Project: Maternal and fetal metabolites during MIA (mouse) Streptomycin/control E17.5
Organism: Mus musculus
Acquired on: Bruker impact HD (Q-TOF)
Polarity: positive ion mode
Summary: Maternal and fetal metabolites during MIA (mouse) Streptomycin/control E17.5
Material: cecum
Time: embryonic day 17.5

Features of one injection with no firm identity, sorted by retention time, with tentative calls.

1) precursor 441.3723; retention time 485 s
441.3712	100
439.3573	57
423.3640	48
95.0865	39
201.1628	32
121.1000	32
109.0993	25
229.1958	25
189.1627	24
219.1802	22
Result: Composition C30H49O2+; not identified further.

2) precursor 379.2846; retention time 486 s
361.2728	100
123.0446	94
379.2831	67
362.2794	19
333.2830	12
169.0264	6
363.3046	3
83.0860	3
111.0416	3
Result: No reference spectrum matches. Formula candidates: C23H39O4+, score 0.97. Under C23H39O4+: assigned ions: 361.2728 C23H37O3+, 123.0446 C7H7O2+.

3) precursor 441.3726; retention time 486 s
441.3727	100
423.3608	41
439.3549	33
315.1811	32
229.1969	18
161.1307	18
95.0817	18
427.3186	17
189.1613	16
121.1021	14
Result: Composition C30H49O2+; not identified further.

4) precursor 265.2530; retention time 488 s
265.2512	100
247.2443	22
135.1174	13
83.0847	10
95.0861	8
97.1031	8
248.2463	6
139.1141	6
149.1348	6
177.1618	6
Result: Composition C18H33O+; not identified further. This scan alone may not settle the call.

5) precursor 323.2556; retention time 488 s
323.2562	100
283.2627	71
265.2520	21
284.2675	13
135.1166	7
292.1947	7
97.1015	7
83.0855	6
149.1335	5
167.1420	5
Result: Best ion formula, uncertain: C18H36NaO3+. Estimated probability 0.85.
Fragment ions: m/z 323.2562 C18H36NaO3+ (precursor); m/z 283.2627 C18H35O2+; m/z 265.2520 C18H33O+; m/z 149.1335 C11H17+; m/z 135.1166 C10H15+; m/z 97.1015 C7H13+; m/z 83.0855 C6H11+

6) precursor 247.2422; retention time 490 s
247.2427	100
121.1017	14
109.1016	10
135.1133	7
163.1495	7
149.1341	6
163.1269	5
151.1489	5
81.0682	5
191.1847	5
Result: Composition C18H31+; not identified further. Another ion of the same compound would help confirm this.

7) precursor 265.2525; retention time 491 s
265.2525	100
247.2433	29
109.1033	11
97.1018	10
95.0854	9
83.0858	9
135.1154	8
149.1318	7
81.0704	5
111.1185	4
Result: Composition C18H33O+; not identified further.

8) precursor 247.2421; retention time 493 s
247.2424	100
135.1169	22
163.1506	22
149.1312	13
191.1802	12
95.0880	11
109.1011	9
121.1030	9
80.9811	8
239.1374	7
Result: Composition C18H31+; not identified further. Another ion of the same compound would help confirm this.

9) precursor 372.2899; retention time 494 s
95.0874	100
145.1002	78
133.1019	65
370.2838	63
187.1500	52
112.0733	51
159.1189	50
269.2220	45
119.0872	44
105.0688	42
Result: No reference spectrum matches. No formula scored well.

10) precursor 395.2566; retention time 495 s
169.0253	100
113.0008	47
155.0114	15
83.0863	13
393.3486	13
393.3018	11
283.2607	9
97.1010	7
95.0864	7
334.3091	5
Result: Best ion formula, uncertain: C19H40O6P+. This scan alone may not settle the call. Estimated probability 0.53.
Fragment ions: m/z 169.0253 C4H10O5P+; m/z 155.0114 C3H8O5P+; m/z 113.0008 CH6O4P+; m/z 97.1010 C7H13+; m/z 95.0864 C7H11+; m/z 83.0863 C6H11+

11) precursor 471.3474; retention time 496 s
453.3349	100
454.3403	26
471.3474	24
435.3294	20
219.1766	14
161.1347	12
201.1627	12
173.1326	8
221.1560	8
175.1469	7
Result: Ion C30H47O4+, likely [M+H]+ of C30H46O4; structure open. Estimated probability 0.70.
Fragment ions: m/z 471.3474 C30H47O4+ (precursor); m/z 453.3349 C30H45O3+; m/z 173.1326 C13H17+

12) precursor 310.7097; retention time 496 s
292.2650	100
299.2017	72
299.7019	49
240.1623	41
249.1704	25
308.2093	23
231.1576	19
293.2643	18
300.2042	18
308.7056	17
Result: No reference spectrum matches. No formula scored well.

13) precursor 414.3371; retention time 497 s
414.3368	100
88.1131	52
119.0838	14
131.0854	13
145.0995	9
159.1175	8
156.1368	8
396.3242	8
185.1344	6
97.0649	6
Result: Best ion formula, uncertain: C27H44NO2+. Estimated probability 0.86.
Ranked candidates for C27H43NO2 [M+H]+: Rubijervine, CC1CCC2C(C)C3C(CC4C5CC=C6CC(O)CCC6(C)C5CC(O)C43C)N2C1, p=25%; Solasodine, CC1CCC2(NC1)OC1CC3C4CC=C5CC(O)CCC5(C)C4CCC3(C)C1C2C, p=7%; Leptinidine, CC1CC(O)C2C(C)C3C(CC4C5CC=C6CC(O)CCC6(C)C5CCC43C)N2C1, p=4%; something else, p=64%
Fragment ions: m/z 414.3368 C27H44NO2+ (precursor); m/z 159.1175 C12H15+; m/z 131.0854 C10H11+; m/z 97.0649 C6H9O+; m/z 88.1131 C5H14N+

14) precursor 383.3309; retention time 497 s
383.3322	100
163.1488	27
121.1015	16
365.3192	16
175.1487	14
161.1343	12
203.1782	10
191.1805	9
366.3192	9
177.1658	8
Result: Composition C27H43O+; not identified further.

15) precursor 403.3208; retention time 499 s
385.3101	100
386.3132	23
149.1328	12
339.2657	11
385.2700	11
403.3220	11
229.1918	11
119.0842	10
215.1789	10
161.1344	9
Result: Composition C26H43O3+; not identified further. This scan alone may not settle the call. Estimated probability 0.95.
Fragment ions: m/z 403.3220 C26H43O3+ (precursor); m/z 385.3101 C26H41O2+; m/z 215.1789 C16H23+; m/z 149.1328 C11H17+

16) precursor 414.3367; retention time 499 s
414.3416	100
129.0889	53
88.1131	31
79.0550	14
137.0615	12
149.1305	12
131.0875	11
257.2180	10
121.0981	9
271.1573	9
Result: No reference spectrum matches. No formula scored well.

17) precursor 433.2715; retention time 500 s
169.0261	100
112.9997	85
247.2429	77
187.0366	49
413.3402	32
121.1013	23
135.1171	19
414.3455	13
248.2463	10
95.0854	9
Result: Best ion formula, uncertain: C22H42O6P+. Estimated probability 0.61.
Ranked candidates for C22H41O6P [M+H]+: CCCCCC=CCC=CCCCCCCC=COCC(O)COP(=O)(O)OC (in silico), p=14%; CCCCCCCCC=CCCCCCCCC(=O)OCC1COP(=O)(OC)O1, p=4%; something else, p=82%
Fragment ions: m/z 247.2429 C18H31+; m/z 187.0366 C4H12O6P+; m/z 169.0261 C4H10O5P+; m/z 135.1171 C10H15+; m/z 121.1013 C9H13+; m/z 112.9997 CH6O4P+; m/z 95.0854 C7H11+

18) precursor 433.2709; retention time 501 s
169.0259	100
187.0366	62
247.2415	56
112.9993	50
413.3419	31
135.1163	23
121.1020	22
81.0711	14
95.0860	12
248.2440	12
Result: Best ion formula, uncertain: C22H42O6P+. Estimated probability 0.61.
Ranked candidates for C22H41O6P [M+H]+: CCCCCC=CCC=CCCCCCCC=COCC(O)COP(=O)(O)OC (in silico), p=14%; CCCCCCCCC=CCCCCCCCC(=O)OCC1COP(=O)(OC)O1, p=4%; something else, p=82%
Fragment ions: m/z 247.2415 C18H31+; m/z 187.0366 C4H12O6P+; m/z 169.0259 C4H10O5P+; m/z 135.1163 C10H15+; m/z 121.1020 C9H13+; m/z 112.9993 CH6O4P+; m/z 95.0860 C7H11+

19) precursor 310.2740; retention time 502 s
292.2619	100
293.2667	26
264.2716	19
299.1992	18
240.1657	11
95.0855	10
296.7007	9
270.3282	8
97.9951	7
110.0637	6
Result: Composition C19H36NO2+; not identified further.

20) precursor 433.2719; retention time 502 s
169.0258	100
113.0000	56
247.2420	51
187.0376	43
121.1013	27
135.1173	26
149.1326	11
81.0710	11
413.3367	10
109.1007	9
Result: Best ion formula, uncertain: C22H42O6P+. Estimated probability 0.61.
Ranked candidates for C22H41O6P [M+H]+: CCCCCC=CCC=CCCCCCCC=COCC(O)COP(=O)(O)OC (in silico), p=14%; CCCCCCCCC=CCCCCCCCC(=O)OCC1COP(=O)(OC)O1, p=4%; something else, p=82%
Fragment ions: m/z 247.2420 C18H31+; m/z 187.0376 C4H12O6P+; m/z 169.0258 C4H10O5P+; m/z 149.1326 C11H17+; m/z 135.1173 C10H15+; m/z 121.1013 C9H13+; m/z 113.0000 CH6O4P+; m/z 109.1007 C8H13+

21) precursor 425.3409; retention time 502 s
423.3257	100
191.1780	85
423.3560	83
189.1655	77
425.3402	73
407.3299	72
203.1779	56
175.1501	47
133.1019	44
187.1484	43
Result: Best ion formula, uncertain: C29H45O2+. This scan alone may not settle the call.

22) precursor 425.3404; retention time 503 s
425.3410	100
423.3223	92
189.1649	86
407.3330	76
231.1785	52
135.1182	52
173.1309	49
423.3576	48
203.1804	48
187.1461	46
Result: Best ion formula, uncertain: C29H45O2+. This scan alone may not settle the call.

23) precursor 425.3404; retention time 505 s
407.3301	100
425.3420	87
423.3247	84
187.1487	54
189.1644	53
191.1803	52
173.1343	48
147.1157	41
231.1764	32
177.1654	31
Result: Best ion formula, uncertain: C29H45O2+.

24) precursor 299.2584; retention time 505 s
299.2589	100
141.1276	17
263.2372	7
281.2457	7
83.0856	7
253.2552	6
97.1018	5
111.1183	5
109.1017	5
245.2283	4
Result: Ion C18H35O3+, likely [M+H]+ of C18H34O3; structure open. Estimated probability 0.87.
Ranked candidates for C18H34O3 [M+H]+: 10-Oxooctadecanoic acid, CCCCCCCCC(=O)CCCCCCCCC(=O)O, p=26%; FA 18:1+1O, CCCCCCCCC1OC1CCCCCCCC(=O)O, p=5%; something else, p=69%
Fragment ions: m/z 299.2589 C18H35O3+ (precursor); m/z 263.2372 C18H31O+; m/z 141.1276 C9H17O+; m/z 109.1017 C8H13+; m/z 97.1018 C7H13+; m/z 83.0856 C6H11+

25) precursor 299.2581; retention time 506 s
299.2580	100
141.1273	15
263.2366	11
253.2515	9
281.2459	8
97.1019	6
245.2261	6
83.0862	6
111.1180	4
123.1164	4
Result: Ion C18H35O3+, likely [M+H]+ of C18H34O3; structure open. Class: Fatty Acyls. Estimated probability 0.88.
Ranked candidates for C18H34O3 [M+H]+: 10-Oxooctadecanoic acid, CCCCCCCCC(=O)CCCCCCCCC(=O)O, p=26%; FA 18:1+1O, CCCCCCCCC1OC1CCCCCCCC(=O)O, p=5%; something else, p=69%
Fragment ions: m/z 299.2580 C18H35O3+ (precursor); m/z 263.2366 C18H31O+; m/z 245.2261 C18H29+; m/z 141.1273 C9H17O+; m/z 123.1164 C9H15+; m/z 97.1019 C7H13+; m/z 83.0862 C6H11+

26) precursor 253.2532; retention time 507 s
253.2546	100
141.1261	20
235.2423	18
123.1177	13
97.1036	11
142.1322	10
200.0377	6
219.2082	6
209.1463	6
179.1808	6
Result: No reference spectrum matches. No formula scored well. Neutral losses: H2O to 235.2423.

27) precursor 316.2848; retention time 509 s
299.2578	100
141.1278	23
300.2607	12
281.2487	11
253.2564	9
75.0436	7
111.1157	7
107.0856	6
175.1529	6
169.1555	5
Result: Composition C18H38NO3+; not identified further. This scan alone may not settle the call. Estimated probability 0.97.
Ranked candidates for C18H34O3 [M+NH4]+: FA 18:1+1O, CCCCCCCCC1OC1CCCCCCCC(=O)O, p=30%; 12-Oxooctadecanoic acid, CCCCCCC(=O)CCCCCCCCCCC(=O)O, p=5%; methyl 2-tetradecyloxirane-2-carboxylate, CCCCCCCCCCCCCCC1(C(=O)OC)CO1, p=5%; 10-Oxooctadecanoic acid, CCCCCCCCC(=O)CCCCCCCCC(=O)O, p=3%; something else, p=57%
Fragment ions: m/z 299.2578 C18H35O3+; m/z 281.2487 C18H33O2+; m/z 141.1278 C9H17O+; m/z 107.0856 C8H11+; m/z 75.0436 C3H7O2+

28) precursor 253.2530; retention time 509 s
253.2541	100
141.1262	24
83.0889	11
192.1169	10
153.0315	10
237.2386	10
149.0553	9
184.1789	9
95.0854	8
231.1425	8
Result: Best ion formula, uncertain: C17H33O+. This scan alone may not settle the call.

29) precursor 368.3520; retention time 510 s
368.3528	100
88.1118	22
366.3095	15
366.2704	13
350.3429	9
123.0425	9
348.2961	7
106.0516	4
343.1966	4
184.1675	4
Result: Composition C23H46NO2+; not identified further.

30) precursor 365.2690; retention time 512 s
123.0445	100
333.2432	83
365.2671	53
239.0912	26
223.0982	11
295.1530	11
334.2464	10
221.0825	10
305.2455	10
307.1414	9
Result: Composition C22H37O4+; not identified further. This scan alone may not settle the call. Estimated probability 0.92.
Fragment ions: m/z 365.2671 C22H37O4+ (precursor); m/z 333.2432 C21H33O3+; m/z 123.0445 C7H7O2+
